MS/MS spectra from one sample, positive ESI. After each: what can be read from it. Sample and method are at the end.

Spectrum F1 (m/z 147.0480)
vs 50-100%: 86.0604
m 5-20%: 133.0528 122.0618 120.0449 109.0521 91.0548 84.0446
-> By mass alone: 86.0604 C4H8NO+, 84.0446 C4H6NO+. Formula: undetermined. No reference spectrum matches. Retention time: 0.4 min.

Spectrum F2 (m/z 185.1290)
vs 50-100%: 126.0916 [C7H12NO+ (piece *CCCN1CCCC1=O)] 98.0604 [C5H8NO+ loss of C4H9NO]
m 5-20%: 170.0808 166.0858 143.0738 127.0951 118.0654 [C8H8N+ loss of CH9NO2] 109.0264 100.0765 [C5H10NO+ loss of C4H7NO] 70.0655 [C4H8N+ pyrrolinium (proline/pyrrolidine immonium)]
-> Likely N-[3-(2-oxopyrrolidin-1-yl)propyl]acetamide, CC(=O)NCCCN1CCCC1=O (C9H16N2O2, [M+H]+). Retention time: 0.5 min.
Possible structures for C9H16N2O2 [M+H]+ (probability): N-[3-(2-oxopyrrolidin-1-yl)propyl]acetamide, CC(=O)NCCCN1CCCC1=O: 76% | other: 24%

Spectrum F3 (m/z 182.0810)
vs 50-100%: 148.0397 [C8H6NO2+ loss of CH6O] 136.0754 [C8H10NO+ loss of CH2O2]
s 20-50%: 167.0444 123.0436 [C7H7O2+ loss of C2H5NO] 119.0490 [C8H7O+ loss of CH5NO2] 108.0443 [C6H6NO+ loss of C3H6O2] 107.0741 [C7H9N+•] 91.0549 [C7H7+ loss of C2H5NO3]
m 5-20%: 166.0513 [C8H8NO3+ loss of CH4] 95.0493 [C6H7O+ loss of C3H5NO2]
-> Ion C9H12NO3+, likely [M+H]+ of C9H11NO3; structure open. Retention time: 0.4 min.
Possible structures for C9H11NO3 [M+H]+ (probability): Tyrosine, NC(Cc1ccc(O)cc1)C(=O)O: 35% | other: 65%

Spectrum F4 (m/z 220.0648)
vs 50-100%: 218.0815 130.0509 [C5H8NO3+ loss of C3H6OS] 84.0451 [C4H6NO+]
s 20-50%: 174.0922 158.0614 157.0779 144.0812 132.0442 [C8H6NO+ loss of H8O3S] 88.0402 [C3H6NO2+]
m 5-20%: 175.0880
-> Ion C8H14NO4S+, likely [M+H]+ of C8H13NO4S; structure open. Class: Carboxylic acids and derivatives. Retention time: 0.4 min.

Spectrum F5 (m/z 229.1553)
vs 50-100%: 229.1551 [C11H21N2O3+ (precursor)] 142.0865 [C7H12NO2+ loss of C4H9NO]
s 20-50%: 70.0661 [C4H8N+]
m 5-20%: 169.0365 143.0896 114.0911 [C6H12NO+] 114.0637 96.0813 [C6H10N+] 96.0451 [C5H6NO+]
w 0-5%: 124.0759 [C7H10NO+]
-> [M]+ of C11H21N2O3; best candidate, uncertain: Tmap, CC(C(=O)N1CCCC1C(=O)[O-])[N+](C)(C)C. Retention time: 0.3 min.
Possible structures (probability): Tmap, CC(C(=O)N1CCCC1C(=O)[O-])[N+](C)(C)C as [M]+: 63% | C[N+](C)(C)CCC(=O)N1CCCC1C(=O)O as [M]+ (in silico): 3% | other: 34%

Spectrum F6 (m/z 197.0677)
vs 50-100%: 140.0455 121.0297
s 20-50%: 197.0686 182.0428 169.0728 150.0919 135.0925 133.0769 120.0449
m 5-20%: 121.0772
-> Ion C7H9N4O3+, likely [M+H]+ of C7H8N4O3; structure open. Retention time: 0.5 min.

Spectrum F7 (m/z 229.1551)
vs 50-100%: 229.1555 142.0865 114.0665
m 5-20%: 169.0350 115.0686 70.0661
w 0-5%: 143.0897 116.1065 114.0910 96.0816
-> Ion formula C11H21N2O3+; adduct and structure open. This scan alone may not settle the call. Retention time: 0.3 min.

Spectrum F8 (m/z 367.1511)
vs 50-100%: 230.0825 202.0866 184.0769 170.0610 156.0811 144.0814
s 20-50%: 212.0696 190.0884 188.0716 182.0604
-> The ion at 184.0769 would be the monomer if this is a proton-bound dimer. By mass alone: 156.0811 C11H10N+, 144.0814 C10H10N+. Formula: undetermined. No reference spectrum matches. Retention time: 0.5 min.

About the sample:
Sample origin: Homo sapiens
Acquired on: maXis
Material: urine
Treatment: storage in fridge for 24 hours
Title: Urine Storage Study 5.16.22
Keywords: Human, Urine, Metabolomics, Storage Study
